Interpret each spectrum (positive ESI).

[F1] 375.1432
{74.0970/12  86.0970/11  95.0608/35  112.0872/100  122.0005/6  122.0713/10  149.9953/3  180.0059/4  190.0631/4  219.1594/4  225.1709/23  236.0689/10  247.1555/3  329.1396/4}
Fragments with one fitting formula: 122.0713 C6H8N3+, 112.0872 C5H10N3+, 95.0608 C5H7N2+, 86.0970 C5H12N+, 74.0970 C4H12N+. Eluted at 2.4 min.

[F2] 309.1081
{124.0755/30 [C7H10NO+]  131.0853/26 [C10H11+]  145.1011/23 [C11H13+]  147.0802/34 [C10H11O+]  147.0918/22 [C9H11N2+]  149.0959/22 [C10H13O+]  159.0804/25 [C11H11O+]  162.0911/35 [C10H12NO+]  173.0961/28 [C12H13O+]  175.0752/48 [C11H11O2+]  203.0696/37  217.0847/42  218.0811/26 [C12H12NO3+ (loss of C2H5NO3)]  218.9315/32  245.0854/25  246.0759/27  263.0979/41  263.1383/43  277.1183/38  291.0961/100  291.1333/83  292.0809/51}
Likely formula C14H16N2O6 ([M+H]+, ion C14H17N2O6+). This scan alone may not settle the call. Confidence 0.72. Eluted at 2.4 min.

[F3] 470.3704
{57.0704/8 [C4H9+]  69.0702/4 [C5H9+]  74.0970/88 [C4H12N+]  96.0813/16 [C6H10N+]  113.1072/6 [C6H13N2+]  114.0917/58 [C6H12NO+]  131.1181/9 [C6H15N2O+]  209.1642/21 [C10H19N5+•]  220.1116/7  225.0898/4  226.1908/6  227.1753/38 [C12H23N2O2+]  228.1591/5  244.2014/12  315.1224/4  322.2485/9  339.2741/6  340.2578/12  357.2856/21  452.3620/4 [C24H46N5O3+ (loss of H2O)]  453.3417/11  470.3695/100 [C24H48N5O4+ precursor]}
Likely formula C24H47N5O4 ([M+H]+, ion C24H48N5O4+). Confidence 0.83. Eluted at 2.4 min.
Possible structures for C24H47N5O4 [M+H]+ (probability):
- 15% NCCCCCC(=O)NCCCCCC(=O)NCCCCCC(=O)NCCCCCC(N)=O (in silico)
- 85% other

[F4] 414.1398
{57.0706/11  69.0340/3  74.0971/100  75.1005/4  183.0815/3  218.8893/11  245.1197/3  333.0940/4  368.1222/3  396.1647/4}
Fragments with one fitting formula: 74.0971 C4H12N+, 57.0706 C4H9+. Eluted at 2.4 min.

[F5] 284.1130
{60.0451/39 [C2H6NO+]  74.0968/4 [C4H12N+]  105.0698/5 [C8H9+]  107.0859/30 [C8H11+]  131.0855/5 [C10H11+]  133.0650/12 [C9H9O+]  151.0754/24 [C9H11O2+]  152.0704/6 [C8H10NO2+]  164.1067/7 [C10H14NO+]  167.0944/4  178.0860/6 [C10H12NO2+]  192.1021/35 [C11H14NO2+ (loss of C2H4O4)]  194.1179/6 [C11H16NO2+ (loss of C2H2O4)]  220.0596/5  220.0974/12 [C12H14NO3+ (loss of CH2O2 + H2O)]  224.0907/4  238.1078/32 [C12H16NO4+ (loss of CH2O2)]  248.0551/5  248.0914/5  266.1021/100  269.9788/8  284.1096/21}
Likely formula C13H17NO6 ([M+H]+, ion C13H18NO6+). Confidence 0.97. Eluted at 2.4 min.

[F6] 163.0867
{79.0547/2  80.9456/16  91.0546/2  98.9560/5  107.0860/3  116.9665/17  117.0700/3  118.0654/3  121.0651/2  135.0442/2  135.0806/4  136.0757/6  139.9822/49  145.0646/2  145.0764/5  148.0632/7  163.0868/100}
Ion formula probably C9H11N2O+. Eluted at 2.4 min.

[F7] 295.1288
{124.0759/10 [C7H10NO+]  131.0854/5 [C10H11+]  133.0646/5 [C9H9O+]  147.0804/6 [C10H11O+]  150.0775/100 [C5H12NO4+]  159.0802/5 [C11H11O+]  161.0591/4  161.0959/6 [C11H13O+]  175.0747/4  177.0904/5  185.0962/4 [C13H13O+]  189.0911/8 [C12H13O2+]  203.0700/6 [C12H11O3+ (loss of C2H8N2O2)]  204.1023/4 [C12H14NO2+ (loss of C2H5NO3)]  206.1170/5  231.1019/5  235.1063/5  249.1253/8  250.1446/5  277.1173/15  277.1548/8  295.1277/32 [C14H19N2O5+ precursor]}
Tentatively NC(=O)CCC(NC(Cc1ccccc1)C(=O)O)C(=O)O or a related isomer (C14H18N2O5, [M+H]+). Confidence 0.50. Eluted at 2.4 min.
Possible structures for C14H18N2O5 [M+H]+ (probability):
- 41% NC(=O)CCC(NC(Cc1ccccc1)C(=O)O)C(=O)O
- 59% other

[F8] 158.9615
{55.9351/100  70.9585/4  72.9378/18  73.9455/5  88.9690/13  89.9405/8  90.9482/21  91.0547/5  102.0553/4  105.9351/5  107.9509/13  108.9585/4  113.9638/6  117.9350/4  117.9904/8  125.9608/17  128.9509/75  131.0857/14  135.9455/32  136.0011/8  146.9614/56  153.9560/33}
Reads as inorganic or metal-containing ion. Confidence 0.80. Eluted at 2.4 min.

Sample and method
Source given for the study: environmental samples
MS platform: Q Exactive HF
Study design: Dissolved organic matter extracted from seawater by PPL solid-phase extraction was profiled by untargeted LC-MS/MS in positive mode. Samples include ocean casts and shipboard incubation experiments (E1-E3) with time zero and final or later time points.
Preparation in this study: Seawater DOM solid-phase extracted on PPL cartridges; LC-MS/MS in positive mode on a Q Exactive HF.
Setting: incubation experiment E2
Extract: PPL solid-phase extraction
Method: LC-MS/MS positive mode, Q Exactive HF
Material: seawater dissolved organic matter
Data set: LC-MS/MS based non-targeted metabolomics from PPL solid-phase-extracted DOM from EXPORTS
